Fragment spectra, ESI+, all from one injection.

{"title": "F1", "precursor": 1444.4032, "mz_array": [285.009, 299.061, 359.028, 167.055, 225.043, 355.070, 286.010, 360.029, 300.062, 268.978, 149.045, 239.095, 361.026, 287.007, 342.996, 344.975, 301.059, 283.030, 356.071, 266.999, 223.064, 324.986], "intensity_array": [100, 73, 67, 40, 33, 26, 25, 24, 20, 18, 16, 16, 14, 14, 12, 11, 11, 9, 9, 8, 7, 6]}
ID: Likely siloxane background ion. (p = 0.95). It comes off at 62.9 min.

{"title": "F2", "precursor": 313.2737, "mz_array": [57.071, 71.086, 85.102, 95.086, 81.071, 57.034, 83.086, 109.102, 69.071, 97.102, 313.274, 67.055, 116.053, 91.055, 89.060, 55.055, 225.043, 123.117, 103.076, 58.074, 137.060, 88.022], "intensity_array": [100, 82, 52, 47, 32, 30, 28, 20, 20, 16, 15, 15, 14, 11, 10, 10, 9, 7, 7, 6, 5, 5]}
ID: Low-mass fragments fit 123.117 C9H15+, 109.102 C8H13+, 103.076 C5H11O2+, 97.102 C7H13+, 95.086 C7H11+, 91.055 C7H7+, 89.060 C4H9O2+, 85.102 C6H13+, 83.086 C6H11+, 81.071 C6H9+, 71.086 C5H11+, 69.071 C5H9+, 67.055 C5H7+. It comes off at 62.9 min.

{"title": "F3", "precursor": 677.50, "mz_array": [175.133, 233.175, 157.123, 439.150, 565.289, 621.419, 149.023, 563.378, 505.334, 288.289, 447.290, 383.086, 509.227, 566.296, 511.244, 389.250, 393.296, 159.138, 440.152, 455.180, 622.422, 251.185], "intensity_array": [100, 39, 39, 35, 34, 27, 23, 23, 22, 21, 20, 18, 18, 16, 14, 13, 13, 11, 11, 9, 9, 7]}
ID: Low-mass fragments fit 157.123 C9H17O2+. It comes off at 62.9 min.

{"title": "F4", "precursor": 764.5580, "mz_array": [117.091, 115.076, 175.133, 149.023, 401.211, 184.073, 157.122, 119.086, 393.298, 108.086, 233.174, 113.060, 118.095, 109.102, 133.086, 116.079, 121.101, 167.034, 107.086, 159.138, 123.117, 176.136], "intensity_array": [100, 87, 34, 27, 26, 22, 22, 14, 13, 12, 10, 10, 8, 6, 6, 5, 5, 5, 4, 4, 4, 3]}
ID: Low-mass fragments fit 119.086 C9H11+, 117.091 C6H13O2+, 115.076 C6H11O2+, 113.060 C6H9O2+, 109.102 C8H13+. It comes off at 63.0 min.

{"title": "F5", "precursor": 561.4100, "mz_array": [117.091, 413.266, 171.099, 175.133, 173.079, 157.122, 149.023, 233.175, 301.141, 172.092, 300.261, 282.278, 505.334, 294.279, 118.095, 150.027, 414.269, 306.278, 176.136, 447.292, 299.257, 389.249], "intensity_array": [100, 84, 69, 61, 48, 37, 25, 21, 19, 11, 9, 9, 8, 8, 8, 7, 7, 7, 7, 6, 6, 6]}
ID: Low-mass fragments fit 117.091 C6H13O2+. It comes off at 63.0 min.

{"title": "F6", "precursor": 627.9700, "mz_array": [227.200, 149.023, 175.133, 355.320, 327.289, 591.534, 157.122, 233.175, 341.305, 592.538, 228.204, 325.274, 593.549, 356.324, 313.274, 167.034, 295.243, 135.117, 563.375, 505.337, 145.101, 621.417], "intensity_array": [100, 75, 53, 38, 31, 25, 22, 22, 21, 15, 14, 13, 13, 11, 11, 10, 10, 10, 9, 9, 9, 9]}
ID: Low-mass fragments fit 135.117 C10H15+. It comes off at 63.0 min.

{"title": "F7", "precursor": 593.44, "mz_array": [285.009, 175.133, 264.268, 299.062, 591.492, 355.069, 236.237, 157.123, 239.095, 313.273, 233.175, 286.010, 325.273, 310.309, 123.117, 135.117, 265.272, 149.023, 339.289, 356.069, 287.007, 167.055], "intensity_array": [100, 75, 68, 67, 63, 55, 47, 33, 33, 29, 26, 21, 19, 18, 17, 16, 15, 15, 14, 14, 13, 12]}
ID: Low-mass fragments fit 157.123 C9H17O2+, 135.117 C10H15+, 123.117 C9H15+. It comes off at 63.0 min.

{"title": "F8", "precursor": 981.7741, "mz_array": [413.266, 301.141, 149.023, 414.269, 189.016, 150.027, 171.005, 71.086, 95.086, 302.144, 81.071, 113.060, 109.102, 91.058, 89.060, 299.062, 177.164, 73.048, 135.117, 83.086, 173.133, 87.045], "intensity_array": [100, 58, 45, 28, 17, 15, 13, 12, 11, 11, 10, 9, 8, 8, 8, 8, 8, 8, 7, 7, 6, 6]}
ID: Low-mass fragments fit 173.133 C13H17+, 135.117 C10H15+, 113.060 C6H9O2+, 109.102 C8H13+, 95.086 C7H11+, 89.060 C4H9O2+, 87.045 C4H7O2+, 83.086 C6H11+, 81.071 C6H9+, 71.086 C5H11+. It comes off at 62.8 min.

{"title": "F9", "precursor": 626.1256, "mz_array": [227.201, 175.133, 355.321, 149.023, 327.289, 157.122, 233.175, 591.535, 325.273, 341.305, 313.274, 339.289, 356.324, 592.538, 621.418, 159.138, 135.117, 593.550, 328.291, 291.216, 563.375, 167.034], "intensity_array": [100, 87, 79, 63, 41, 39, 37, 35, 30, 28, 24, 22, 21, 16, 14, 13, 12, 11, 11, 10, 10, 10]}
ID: Low-mass fragments fit 135.117 C10H15+. It comes off at 62.9 min.

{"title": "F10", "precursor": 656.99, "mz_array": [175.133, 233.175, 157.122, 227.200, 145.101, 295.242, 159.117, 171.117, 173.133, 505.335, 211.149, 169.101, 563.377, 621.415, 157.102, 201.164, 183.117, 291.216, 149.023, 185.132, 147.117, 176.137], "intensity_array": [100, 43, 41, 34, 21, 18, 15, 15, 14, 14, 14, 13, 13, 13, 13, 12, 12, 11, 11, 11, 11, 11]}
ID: Low-mass fragments fit 173.133 C13H17+, 157.102 C12H13+, 147.117 C11H15+, 145.101 C11H13+. It comes off at 62.9 min.

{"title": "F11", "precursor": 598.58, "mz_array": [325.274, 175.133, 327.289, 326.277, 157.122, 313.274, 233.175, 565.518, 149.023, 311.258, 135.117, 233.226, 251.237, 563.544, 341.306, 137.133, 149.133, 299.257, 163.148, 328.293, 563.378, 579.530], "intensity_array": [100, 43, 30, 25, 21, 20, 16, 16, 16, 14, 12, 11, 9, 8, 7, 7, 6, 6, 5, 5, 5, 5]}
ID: Low-mass fragments fit 163.148 C12H19+, 149.133 C11H17+, 137.133 C10H17+, 135.117 C10H15+. It comes off at 63.1 min.

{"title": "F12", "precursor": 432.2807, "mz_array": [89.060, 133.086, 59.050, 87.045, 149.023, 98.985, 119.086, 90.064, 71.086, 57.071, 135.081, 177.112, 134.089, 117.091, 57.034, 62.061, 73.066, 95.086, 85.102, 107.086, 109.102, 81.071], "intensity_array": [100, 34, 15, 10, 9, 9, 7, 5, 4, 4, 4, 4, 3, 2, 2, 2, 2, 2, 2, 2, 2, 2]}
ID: Low-mass fragments fit 119.086 C9H11+, 89.060 C4H9O2+, 87.045 C4H7O2+. It comes off at 62.8 min.

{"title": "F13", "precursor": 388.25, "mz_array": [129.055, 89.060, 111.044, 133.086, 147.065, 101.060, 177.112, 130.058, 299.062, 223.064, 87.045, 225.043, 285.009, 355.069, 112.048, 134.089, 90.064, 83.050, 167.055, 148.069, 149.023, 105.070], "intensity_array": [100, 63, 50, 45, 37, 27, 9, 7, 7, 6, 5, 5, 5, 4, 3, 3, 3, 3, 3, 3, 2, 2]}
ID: Low-mass fragments fit 129.055 C6H9O3+, 111.044 C6H7O2+, 101.060 C5H9O2+, 89.060 C4H9O2+, 87.045 C4H7O2+. It comes off at 62.9 min.

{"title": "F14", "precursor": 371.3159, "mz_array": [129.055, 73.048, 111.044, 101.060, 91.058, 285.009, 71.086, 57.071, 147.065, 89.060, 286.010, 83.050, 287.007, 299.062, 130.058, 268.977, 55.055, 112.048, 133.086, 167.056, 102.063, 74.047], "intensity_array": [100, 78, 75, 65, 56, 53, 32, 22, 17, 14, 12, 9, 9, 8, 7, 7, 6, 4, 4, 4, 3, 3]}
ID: Low-mass fragments fit 129.055 C6H9O3+, 111.044 C6H7O2+, 101.060 C5H9O2+, 89.060 C4H9O2+, 83.050 C5H7O+, 71.086 C5H11+, 57.071 C4H9+. It comes off at 63.0 min.

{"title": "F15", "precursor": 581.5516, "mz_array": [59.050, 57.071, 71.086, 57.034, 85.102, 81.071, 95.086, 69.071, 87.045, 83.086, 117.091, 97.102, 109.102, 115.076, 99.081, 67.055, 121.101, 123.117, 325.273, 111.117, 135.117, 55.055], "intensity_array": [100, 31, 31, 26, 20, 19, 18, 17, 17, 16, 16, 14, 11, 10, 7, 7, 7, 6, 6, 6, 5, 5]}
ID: Low-mass fragments fit 135.117 C10H15+, 123.117 C9H15+, 121.101 C9H13+, 117.091 C6H13O2+, 115.076 C6H11O2+, 111.117 C8H15+, 109.102 C8H13+, 99.081 C6H11O+, 97.102 C7H13+, 95.086 C7H11+, 87.045 C4H7O2+, 85.102 C6H13+, 83.086 C6H11+, 81.071 C6H9+, 71.086 C5H11+, 69.071 C5H9+, 67.055 C5H7+. It comes off at 63.0 min.

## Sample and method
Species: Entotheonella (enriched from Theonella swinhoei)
Instrument: Q Exactive
Preparation in this study: Whole sponge extracts and extracts of Entotheonella-enriched cell fractions from differential centrifugation; UPLC-MS/MS or nanoLC-MS/MS on a Q Exactive.
Data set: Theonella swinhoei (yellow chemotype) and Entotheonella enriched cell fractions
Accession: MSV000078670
